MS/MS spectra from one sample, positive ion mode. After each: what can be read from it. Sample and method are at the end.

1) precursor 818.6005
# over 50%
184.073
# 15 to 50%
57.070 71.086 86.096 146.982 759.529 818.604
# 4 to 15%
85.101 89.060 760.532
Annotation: Mass differences fit C3H9N to 759.529. Fragments with one fitting formula: 89.060 C4H9O2+, 86.096 C5H12N+, 85.101 C6H13+, 71.086 C5H11+, 57.070 C4H9+. Elutes at 8.5 min.

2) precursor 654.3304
# over 50%
59.049 [C3H7O+] 89.060
# 15 to 50%
87.044 [C4H7O2+] 103.075 [C5H11O2+] 133.086 147.102 [C7H15O3+] 581.243 [C29H43O8P2+] 637.305 [C33H51O8P2+]
# 4 to 15%
57.070 [C4H9+] 101.060 [C5H9O2+]
Annotation: Tentatively CC(C)(C)c1ccc(OP2(=O)OCC3(CO2)COP(=O)(Oc2ccc(C(C)(C)C)cc2C(C)(C)C)OC3)c(C(C)(C)C)c1 (C33H50O8P2, [M+NH4]+). This scan alone may not settle the call. Elutes at 8.6 min.
Possible structures for C33H50O8P2 [M+NH4]+ (probability): CC(C)(C)c1ccc(OP2(=O)OCC3(CO2)COP(=O)(Oc2ccc(C(C)(C)C)cc2C(C)(C)C)OC3)c(C(C)(C)C)c1 53% | other 47%

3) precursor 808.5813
# over 50%
146.982 [C2H5NaO4P+]
# 15 to 50%
86.096 [C5H12N+] 184.073 625.516 749.508 [C41H75NaO8P+] 808.582 [C44H84NNaO8P+ (precursor)]
# 4 to 15%
81.070 [C6H9+] 95.086 [C7H11+] 603.534 626.519
Annotation: C44H84NNaO8P+; most likely C44H84NO8P as [M+Na]+. No structure assigned. Class: Glycerophospholipids. Elutes at 8.6 min.

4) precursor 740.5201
# over 50%
89.060 313.274 [C19H37O3+] 599.503 [C39H67O4+]
# 15 to 50%
57.070 [C4H9+] 59.049 [C3H7O+] 71.086 [C5H11+] 81.070 [C6H9+] 95.086 [C7H11+] 133.086 600.507
Annotation: Tentative composition C41H75NO8P+. Class: Glycerophospholipids. Elutes at 8.6 min.

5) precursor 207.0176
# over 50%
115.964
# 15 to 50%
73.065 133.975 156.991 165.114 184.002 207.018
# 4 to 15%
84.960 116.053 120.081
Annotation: Not annotated. Elutes at 8.6 min.

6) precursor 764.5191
# over 50%
89.060 184.073 623.503
# 15 to 50%
57.070 [C4H9+] 59.049 [C3H7O+] 81.070 [C6H9+] 95.086 [C7H11+] 133.086 624.507
# 4 to 15%
67.054 [C5H7+]
Annotation: Tentative composition C41H76NNaO8P+. Elutes at 8.7 min.

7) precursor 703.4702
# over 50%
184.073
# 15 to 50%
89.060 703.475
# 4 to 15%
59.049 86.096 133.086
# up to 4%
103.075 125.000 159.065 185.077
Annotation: Fragments with one fitting formula: 133.086 C6H13O3+, 89.060 C4H9O2+, 86.096 C5H12N+, 59.049 C3H7O+. Elutes at 8.7 min.

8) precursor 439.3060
# over 50%
159.065 [C7H11O4+]
# 15 to 50%
81.070 [C6H9+] 95.086 [C7H11+] 379.284 [C23H39O4+]
# 4 to 15%
57.034 [C3H5O+] 67.054 [C5H7+] 109.101 [C8H13+] 117.055 [C5H9O3+] 245.226 [C18H29+] 263.237 [C18H31O+]
Annotation: Tentative composition C25H43O6+. Elutes at 8.7 min.

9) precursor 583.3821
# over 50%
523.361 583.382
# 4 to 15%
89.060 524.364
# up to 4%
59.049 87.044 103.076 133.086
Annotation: Mass differences fit C2H4O2 to 523.361. Fragments with one fitting formula: 89.060 C4H9O2+, 59.049 C3H7O+. Elutes at 8.8 min.

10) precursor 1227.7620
# over 50%
264.269 [C18H34N+]
# 15 to 50%
126.055 [C6H8NO2+] 204.087 [C8H14NO5+] 520.509
# 4 to 15%
186.076 [C8H12NO4+] 252.269 [C17H34N+] 265.272 282.279 [C18H36NO+] 502.498 [C34H64NO+] 521.512
Annotation: Tentatively CCCCCCCCCCCCCC=CC(O)C(COC1OC(CO)C(OC2OC(COC3OC(CO)C(O)C(O)C3NC(C)=O)C(O)C(OC3OC(CO)C(O)C(O)C3O)C2O)C(O)C1O)NC(=O)CCCCCCCCCCCCCCC or a related isomer (C60H110N2O23, [M+H]+). Class: Sphingolipids. Elutes at 8.8 min.
Possible structures for C60H110N2O23 [M+H]+ (probability): Gb4Cer d18:1/16:0, CCCCCCCCCCCCCC=CC(O)C(COC1OC(CO)C(OC2OC(CO)C(OC3OC(CO)C(O)C(OC4OC(CO)C(O)C(O)C4NC(C)=O)C3O)C(O)C2O)C(O)C1O)NC(=O)CCCCCCCCCCCCCCC 22% | iGb4Cer d18:1/16:0, CCCCCCCCCCCCCC=CC(O)C(COC1OC(CO)C(OC2OC(CO)C(O)C(OC3OC(CO)C(O)C(OC4OC(CO)C(O)C(O)C4NC(C)=O)C3O)C2O)C(O)C1O)NC(=O)CCCCCCCCCCCCCCC 4% | CCCCCCCCCCCCCC=CC(O)C(COC1OC(CO)C(OC2OC(CO)C(OC3OC(CO)C(O)C(O)C3NC(C)=O)C(OC3OC(CO)C(O)C(O)C3O)C2O)C(O)C1O)NC(=O)CCCCCCCCCCCCCCC 4% | CCCCCCCCCCCCCC=CC(O)C(COC1OC(CO)C(OC2OC(COC3OC(CO)C(O)C(O)C3NC(C)=O)C(O)C(OC3OC(CO)C(O)C(O)C3O)C2O)C(O)C1O)NC(=O)CCCCCCCCCCCCCCC 4% | other 66%

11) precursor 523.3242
# over 50%
523.324 [C27H48NaO8+ (precursor)]
# 15 to 50%
463.303 [C25H44NaO6+]
# 4 to 15%
365.266 [C20H38NaO4+] 381.300 [C23H41O4+] 403.282 [C23H40NaO4+] 464.306
# up to 4%
95.085 [C7H11+] 159.065 [C7H11O4+] 181.047 [C7H10NaO4+] 184.073
Annotation: C27H48NaO8+; most likely C27H48O8 as [M+Na]+. No structure assigned. Elutes at 8.8 min.
Possible structures for C27H48O8 [M+Na]+ (probability): 2,3-diacetyloxypropyl 12-acetyloxyoctadecanoate, CCCCCCC(CCCCCCCCCCC(=O)OCC(COC(C)=O)OC(C)=O)OC(C)=O 30% | 1,3-diacetyloxypropan-2-yl 12-acetyloxyoctadecanoate, CCCCCCC(CCCCCCCCCCC(=O)OC(COC(C)=O)COC(C)=O)OC(C)=O 13% | CCCCCCCC(CCCCCCCCCC(=O)OCC(COC(C)=O)OC(C)=O)OC(C)=O 10% | 2,3-diacetyloxypropyl 10-acetyloxyoctadecanoate, CCCCCCCCC(CCCCCCCCC(=O)OCC(COC(C)=O)OC(C)=O)OC(C)=O 5% | 2,3-diacetyloxypropyl 3-acetyloxyoctadecanoate, CCCCCCCCCCCCCCCC(CC(=O)OCC(COC(C)=O)OC(C)=O)OC(C)=O 4% | other 38%

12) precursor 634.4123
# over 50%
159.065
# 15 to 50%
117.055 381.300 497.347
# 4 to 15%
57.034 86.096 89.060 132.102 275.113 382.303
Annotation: Fragments with one fitting formula: 159.065 C7H11O4+, 132.102 C6H14NO2+, 117.055 C5H9O3+, 89.060 C4H9O2+, 86.096 C5H12N+, 57.034 C3H5O+. Elutes at 8.9 min.

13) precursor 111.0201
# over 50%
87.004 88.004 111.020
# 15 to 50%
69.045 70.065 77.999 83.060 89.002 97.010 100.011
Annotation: No confident match or formula. Elutes at 8.9 min.

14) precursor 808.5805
# over 50%
146.982 [C2H5NaO4P+] 184.073
# 15 to 50%
86.096 [C5H12N+] 625.516 808.582 [C44H84NNaO8P+ (precursor)]
# 4 to 15%
81.070 [C6H9+] 95.085 [C7H11+] 185.077 626.518 749.507 [C41H75NaO8P+]
Annotation: Tentative composition C44H84NNaO8P+. Elutes at 9.0 min.

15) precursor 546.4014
# over 50%
159.065 [C7H11O4+]
# 15 to 50%
59.049 [C3H7O+] 89.060 104.107 160.069 184.072 [C9H12O4+•] 381.299 [C23H41O4+] 382.304
# 4 to 15%
60.081 133.086
Annotation: Tentative composition C29H56NO8+. Elutes at 9.0 min.

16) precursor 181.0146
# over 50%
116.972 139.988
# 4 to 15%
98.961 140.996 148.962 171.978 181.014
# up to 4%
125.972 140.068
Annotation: Likely inorganic or metal-containing ion. Elutes at 9.0 min.

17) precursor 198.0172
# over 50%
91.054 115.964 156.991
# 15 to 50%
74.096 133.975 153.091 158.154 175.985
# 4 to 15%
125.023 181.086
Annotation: Fragments with one fitting formula: 125.023 C6H5O3+. Elutes at 9.0 min.

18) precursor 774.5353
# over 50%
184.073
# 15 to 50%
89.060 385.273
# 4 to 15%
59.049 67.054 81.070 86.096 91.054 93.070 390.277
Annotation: Fragments with one fitting formula: 93.070 C7H9+, 91.054 C7H7+, 89.060 C4H9O2+, 86.096 C5H12N+, 81.070 C6H9+, 67.054 C5H7+, 59.049 C3H7O+. Elutes at 9.1 min.

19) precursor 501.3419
# over 50%
159.065 [C7H11O4+]
# 15 to 50%
381.300 [C23H41O4+]
# 4 to 15%
57.034 [C3H5O+] 81.070 [C6H9+] 86.096 95.085 [C7H11+] 160.068 262.253 265.252 [C18H33O+] 382.303
Annotation: C27H49O8+; most likely C27H48O8 as [M+H]+. No structure assigned. Elutes at 9.1 min.
Possible structures for C27H48O8 [M+H]+ (probability): 2,3-diacetyloxypropyl 12-acetyloxyoctadecanoate, CCCCCCC(CCCCCCCCCCC(=O)OCC(COC(C)=O)OC(C)=O)OC(C)=O 30% | CCCCCCCC(CCCCCCCCCC(=O)OCC(COC(C)=O)OC(C)=O)OC(C)=O 8% | 1,3-diacetyloxypropan-2-yl 12-acetyloxyoctadecanoate, CCCCCCC(CCCCCCCCCCC(=O)OC(COC(C)=O)COC(C)=O)OC(C)=O 5% | other 57%

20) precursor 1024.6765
# over 50%
264.269 [C18H34N+]
# 15 to 50%
520.509
# 4 to 15%
252.269 [C17H34N+] 265.272 282.279 [C18H36NO+] 502.498 [C34H64NO+] 521.512 1006.666 [C52H96NO17+]
# up to 4%
89.060 844.612
Annotation: C52H98NO18+; most likely C52H97NO18 as [M+H]+. No structure assigned. Class: Sphingolipids. Elutes at 9.1 min.
Possible structures for C52H97NO18 [M+H]+ (probability): CCCCCCCCCCCCCC=CC(O)C(COC1OC(CO)C(OC2OC(CO)C(OC3OC(CO)C(O)C(O)C3O)C(O)C2O)C(O)C1O)NC(=O)CCCCCCCCCCCCCCC 29% | iGb3Cer d18:1/16:0, CCCCCCCCCCCCCC=CC(O)C(COC1OC(CO)C(OC2OC(CO)C(O)C(OC3OC(CO)C(O)C(O)C3O)C2O)C(O)C1O)NC(=O)CCCCCCCCCCCCCCC 9% | CCCCCCCCCCCCCC=CC(O)C(COC1OC(COC2OC(COC3OC(CO)C(O)C(O)C3O)C(O)C(O)C2O)C(O)C(O)C1O)NC(=O)CCCCCCCCCCCCCCC 5% | other 57%

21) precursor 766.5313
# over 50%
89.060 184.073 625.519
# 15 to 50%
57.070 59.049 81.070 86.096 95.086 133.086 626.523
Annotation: Fragments with one fitting formula: 133.086 C6H13O3+, 95.086 C7H11+, 89.060 C4H9O2+, 86.096 C5H12N+, 81.070 C6H9+, 59.049 C3H7O+, 57.070 C4H9+. Elutes at 9.3 min.

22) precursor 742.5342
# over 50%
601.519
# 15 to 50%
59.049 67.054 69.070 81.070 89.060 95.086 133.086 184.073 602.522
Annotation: Fragments with one fitting formula: 133.086 C6H13O3+, 95.086 C7H11+, 89.060 C4H9O2+, 81.070 C6H9+, 69.070 C5H9+, 67.054 C5H7+, 59.049 C3H7O+. Elutes at 9.3 min.

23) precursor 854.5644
# over 50%
86.096 [C5H12N+] 89.060 146.982 [C2H5NaO4P+] 184.073 671.500 795.492 [C45H73NaO8P+] 854.563 [C48H82NNaO8P+ (precursor)]
# 15 to 50%
103.075 [C5H11O2+] 133.086 672.503
Annotation: Tentative composition C48H82NNaO8P+. This ion alone may not settle the call. Elutes at 9.4 min.

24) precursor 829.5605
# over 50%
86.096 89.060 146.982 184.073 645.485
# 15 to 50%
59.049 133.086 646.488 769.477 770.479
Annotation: Fragments with one fitting formula: 133.086 C6H13O3+, 89.060 C4H9O2+, 86.096 C5H12N+, 59.049 C3H7O+. Elutes at 9.5 min.

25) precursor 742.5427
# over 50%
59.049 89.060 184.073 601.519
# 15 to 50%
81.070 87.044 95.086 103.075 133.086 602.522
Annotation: Fragments with one fitting formula: 133.086 C6H13O3+, 103.075 C5H11O2+, 95.086 C7H11+, 89.060 C4H9O2+, 87.044 C4H7O2+, 81.070 C6H9+, 59.049 C3H7O+. Tentative formulas, best first: C39H77NNaO10+ 0.21. Elutes at 9.5 min.

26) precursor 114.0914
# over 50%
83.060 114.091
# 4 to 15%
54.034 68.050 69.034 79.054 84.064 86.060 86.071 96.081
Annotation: Composition C6H12NO+; not identified further. Elutes at 9.6 min.

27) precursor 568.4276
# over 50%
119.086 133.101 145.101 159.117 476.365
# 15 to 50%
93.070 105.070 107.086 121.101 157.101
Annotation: Fragments with one fitting formula: 159.117 C12H15+, 157.101 C12H13+, 145.101 C11H13+, 133.101 C10H13+, 121.101 C9H13+, 119.086 C9H11+, 107.086 C8H11+, 105.070 C8H9+, 93.070 C7H9+. Tentative formulas, best first: C36H59NO2P+ 0.17. Elutes at 9.6 min.

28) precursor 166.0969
# over 50%
124.087 [C6H10N3+]
# 15 to 50%
125.082 166.097 [C8H12N3O+ (precursor)]
# 4 to 15%
83.060 [C4H7N2+] 125.091 148.087 [C8H10N3+]
# up to 4%
59.061 120.081 125.071 125.972
Annotation: C8H12N3O+; most likely C8H11N3O as [M+H]+. No structure assigned. Elutes at 9.6 min.
Possible structures for C8H11N3O [M+H]+ (probability): N-(2,5-dimethylpyrimidin-4-yl)acetamide, CC(=O)Nc1nc(C)ncc1C (in silico) 9% | CC(=O)Nc1cnc(C)nc1C (in silico) 4% | CC(=O)Nc1nc(C)cnc1C (in silico) 4% | other 83%

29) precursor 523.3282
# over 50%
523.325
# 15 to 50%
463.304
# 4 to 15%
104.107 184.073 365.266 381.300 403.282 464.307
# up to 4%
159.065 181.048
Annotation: Fragments with one fitting formula: 159.065 C7H11O4+, 104.107 C5H14NO+. Elutes at 9.7 min.

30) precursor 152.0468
# over 50%
111.020 [C4H8KO+]
# 15 to 50%
88.004 112.018
# 4 to 15%
89.002 100.014 110.020 115.964
# up to 4%
78.999 87.004 138.980
Annotation: Tentative composition C6H11KNO+. This ion alone may not settle the call. Elutes at 9.7 min.

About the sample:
Source: Baboon
Mass spectrometer: Q Exactive
Study design: Untargeted LC-MS/MS profiling of baboon blood samples run in positive mode with a pooled QC.
Preparation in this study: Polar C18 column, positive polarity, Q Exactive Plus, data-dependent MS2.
Material: blood
Method: Polar C18, positive polarity, Q Exactive Plus, ddMS2
Title: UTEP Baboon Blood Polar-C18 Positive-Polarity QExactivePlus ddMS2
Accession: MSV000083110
